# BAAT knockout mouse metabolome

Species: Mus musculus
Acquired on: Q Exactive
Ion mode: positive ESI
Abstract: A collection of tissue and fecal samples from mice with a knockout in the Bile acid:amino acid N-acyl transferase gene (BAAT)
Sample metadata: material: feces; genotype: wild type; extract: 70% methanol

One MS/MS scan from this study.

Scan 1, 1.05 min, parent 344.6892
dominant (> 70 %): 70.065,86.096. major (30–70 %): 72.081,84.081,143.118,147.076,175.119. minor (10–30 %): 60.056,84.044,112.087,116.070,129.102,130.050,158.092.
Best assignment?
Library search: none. Formula: undetermined. Low-mass fragments fit 86.096 C5H12N+, 72.081 C4H10N+, 70.065 C4H8N+.
